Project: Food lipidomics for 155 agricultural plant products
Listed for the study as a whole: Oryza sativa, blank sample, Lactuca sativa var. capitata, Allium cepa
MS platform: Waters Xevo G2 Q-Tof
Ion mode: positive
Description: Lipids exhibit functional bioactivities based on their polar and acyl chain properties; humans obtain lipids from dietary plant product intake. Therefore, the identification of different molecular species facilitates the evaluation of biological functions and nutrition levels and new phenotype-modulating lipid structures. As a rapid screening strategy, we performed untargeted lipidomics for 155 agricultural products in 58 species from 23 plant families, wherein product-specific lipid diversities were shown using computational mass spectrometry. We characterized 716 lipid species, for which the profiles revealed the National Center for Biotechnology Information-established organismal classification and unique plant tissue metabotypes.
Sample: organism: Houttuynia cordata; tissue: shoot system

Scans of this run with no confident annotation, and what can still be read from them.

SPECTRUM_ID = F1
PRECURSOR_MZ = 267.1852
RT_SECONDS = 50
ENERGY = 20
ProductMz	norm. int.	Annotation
119.0686	22
139.0567	20
140.0494	26	C10H6N+
162.9693	32
166.0671	100	C12H8N+
167.0668	43
168.0849	19
169.0877	31
182.0909	27
183.0898	85	C12H11N2+ (C6H12 lost)
183.1058	33
184.0883	24
184.0982	44
211.1200	47
-> Ion C18H23N2+, likely [M+H]+ of C18H22N2; structure open. (p = 0.73)

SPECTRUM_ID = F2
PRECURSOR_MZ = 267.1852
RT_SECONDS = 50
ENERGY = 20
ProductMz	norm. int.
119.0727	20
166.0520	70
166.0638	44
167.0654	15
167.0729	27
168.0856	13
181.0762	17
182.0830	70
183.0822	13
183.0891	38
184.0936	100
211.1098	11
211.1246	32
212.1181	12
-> Best ion formula, uncertain: C18H23N2+. This scan alone may not settle the call.

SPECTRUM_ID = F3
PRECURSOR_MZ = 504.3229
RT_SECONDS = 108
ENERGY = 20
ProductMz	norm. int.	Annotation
263.0431	36
263.0539	30
319.1094	43	C17H20O4P+
320.1177	10
375.1345	6
375.1696	100	C21H28O4P+
376.1763	21
377.1831	8
431.2175	17
431.2354	14	C25H36O4P+ (C4H11N lost)
432.2275	16	C24H35NO4P+ (C5H12 lost)
432.2439	6
487.3057	25
488.2994	8
-> [M+NH4]+ of C29H43O4P; best candidate, uncertain: CC(C)(C)c1cc2c(c(C(C)(C)C)c1)OP(=O)(O)Oc1c(cc(C(C)(C)C)cc1C(C)(C)C)C2. (p = 0.58).
Candidates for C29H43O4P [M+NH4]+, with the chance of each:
0.58 CC(C)(C)c1cc2c(c(C(C)(C)C)c1)OP(=O)(O)Oc1c(cc(C(C)(C)C)cc1C(C)(C)C)C2
0.42 other
